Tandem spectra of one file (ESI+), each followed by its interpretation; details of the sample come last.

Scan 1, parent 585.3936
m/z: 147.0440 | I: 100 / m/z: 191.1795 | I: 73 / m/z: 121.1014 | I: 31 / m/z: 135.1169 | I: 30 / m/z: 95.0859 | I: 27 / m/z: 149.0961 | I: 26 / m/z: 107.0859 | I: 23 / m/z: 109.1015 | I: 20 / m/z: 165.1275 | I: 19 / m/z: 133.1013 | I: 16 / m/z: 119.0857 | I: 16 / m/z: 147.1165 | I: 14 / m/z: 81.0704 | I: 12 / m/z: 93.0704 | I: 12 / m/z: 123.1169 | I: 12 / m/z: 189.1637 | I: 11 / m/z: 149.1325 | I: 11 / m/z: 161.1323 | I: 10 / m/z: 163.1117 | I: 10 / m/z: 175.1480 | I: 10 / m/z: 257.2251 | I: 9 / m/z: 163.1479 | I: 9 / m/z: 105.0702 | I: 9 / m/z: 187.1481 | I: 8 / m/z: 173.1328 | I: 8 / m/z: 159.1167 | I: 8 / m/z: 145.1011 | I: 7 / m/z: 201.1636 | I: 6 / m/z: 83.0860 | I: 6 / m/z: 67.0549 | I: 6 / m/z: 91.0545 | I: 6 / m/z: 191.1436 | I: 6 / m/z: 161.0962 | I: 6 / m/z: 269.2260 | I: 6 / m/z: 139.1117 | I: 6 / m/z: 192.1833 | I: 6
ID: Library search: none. No confident formula. Fragments with one fitting formula: 173.1328 C13H17+, 165.1275 C11H17O+, 163.1479 C12H19+, 163.1117 C11H15O+, 161.1323 C12H17+, 159.1167 C12H15+, 149.1325 C11H17+, 149.0961 C10H13O+, 147.1165 C11H15+, 145.1011 C11H13+, 139.1117 C9H15O+, 135.1169 C10H15+, 123.1169 C9H15+, 119.0857 C9H11+, 109.1015 C8H13+, 107.0859 C8H11+, 105.0702 C8H9+, 95.0859 C7H11+, 93.0704 C7H9+, 91.0545 C7H7+, 83.0860 C6H11+, 81.0704 C6H9+, 67.0549 C5H7+. Retention 420 s.

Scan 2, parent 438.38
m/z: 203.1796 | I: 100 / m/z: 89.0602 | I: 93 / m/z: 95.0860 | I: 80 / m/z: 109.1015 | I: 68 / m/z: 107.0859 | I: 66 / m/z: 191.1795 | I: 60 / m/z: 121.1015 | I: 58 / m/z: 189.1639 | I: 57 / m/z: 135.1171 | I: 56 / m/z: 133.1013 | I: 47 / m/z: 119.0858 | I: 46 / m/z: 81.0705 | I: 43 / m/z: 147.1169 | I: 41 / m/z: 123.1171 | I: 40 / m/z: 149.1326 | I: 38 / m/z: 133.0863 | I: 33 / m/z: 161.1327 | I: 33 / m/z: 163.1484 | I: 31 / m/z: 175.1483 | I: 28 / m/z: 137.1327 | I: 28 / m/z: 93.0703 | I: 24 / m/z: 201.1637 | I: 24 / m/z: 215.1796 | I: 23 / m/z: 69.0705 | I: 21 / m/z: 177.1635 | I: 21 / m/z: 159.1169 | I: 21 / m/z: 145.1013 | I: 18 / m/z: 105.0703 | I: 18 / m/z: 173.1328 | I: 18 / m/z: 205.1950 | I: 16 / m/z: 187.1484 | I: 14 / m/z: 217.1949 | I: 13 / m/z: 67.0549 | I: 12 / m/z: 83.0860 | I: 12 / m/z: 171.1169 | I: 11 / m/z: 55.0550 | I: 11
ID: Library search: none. No confident formula. Fragments with one fitting formula: 173.1328 C13H17+, 171.1169 C13H15+, 163.1484 C12H19+, 161.1327 C12H17+, 159.1169 C12H15+, 149.1326 C11H17+, 147.1169 C11H15+, 145.1013 C11H13+, 137.1327 C10H17+, 135.1171 C10H15+, 123.1171 C9H15+, 119.0858 C9H11+, 109.1015 C8H13+, 107.0859 C8H11+, 105.0703 C8H9+, 95.0860 C7H11+, 93.0703 C7H9+, 89.0602 C4H9O2+, 83.0860 C6H11+, 81.0705 C6H9+, 69.0705 C5H9+, 67.0549 C5H7+. Retention 421 s.

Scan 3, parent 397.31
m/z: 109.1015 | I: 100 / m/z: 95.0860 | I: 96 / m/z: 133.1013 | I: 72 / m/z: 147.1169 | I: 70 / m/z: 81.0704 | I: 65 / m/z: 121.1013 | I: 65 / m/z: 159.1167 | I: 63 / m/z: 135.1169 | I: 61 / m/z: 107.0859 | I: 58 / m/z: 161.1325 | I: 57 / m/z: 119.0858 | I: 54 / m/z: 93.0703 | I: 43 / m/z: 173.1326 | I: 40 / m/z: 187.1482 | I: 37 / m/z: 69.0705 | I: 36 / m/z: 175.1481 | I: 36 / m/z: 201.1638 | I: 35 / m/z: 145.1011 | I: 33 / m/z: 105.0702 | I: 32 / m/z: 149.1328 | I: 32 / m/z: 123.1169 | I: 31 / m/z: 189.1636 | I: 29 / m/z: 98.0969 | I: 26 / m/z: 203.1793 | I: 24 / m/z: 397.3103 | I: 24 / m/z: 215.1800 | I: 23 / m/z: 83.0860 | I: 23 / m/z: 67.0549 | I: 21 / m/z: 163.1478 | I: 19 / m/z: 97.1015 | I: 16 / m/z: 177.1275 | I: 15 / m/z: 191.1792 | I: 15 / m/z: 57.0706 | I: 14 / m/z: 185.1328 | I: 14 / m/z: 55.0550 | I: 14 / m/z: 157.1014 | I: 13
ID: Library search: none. No confident formula. Fragments with one fitting formula: 173.1326 C13H17+, 163.1478 C12H19+, 161.1325 C12H17+, 159.1167 C12H15+, 157.1014 C12H13+, 149.1328 C11H17+, 147.1169 C11H15+, 145.1011 C11H13+, 135.1169 C10H15+, 123.1169 C9H15+, 119.0858 C9H11+, 109.1015 C8H13+, 107.0859 C8H11+, 105.0702 C8H9+, 98.0969 C6H12N+, 97.1015 C7H13+, 95.0860 C7H11+, 93.0703 C7H9+, 83.0860 C6H11+, 81.0704 C6H9+, 69.0705 C5H9+, 67.0549 C5H7+. Retention 422 s.

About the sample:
Source: Euphorbiaceae
Mass spectrometer: Q-Exactive Plus
Preparation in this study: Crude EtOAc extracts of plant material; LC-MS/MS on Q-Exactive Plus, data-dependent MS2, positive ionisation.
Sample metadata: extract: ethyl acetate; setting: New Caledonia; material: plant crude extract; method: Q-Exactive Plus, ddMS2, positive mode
Project: New Caledonian Euphorbiaceae part2
Accession: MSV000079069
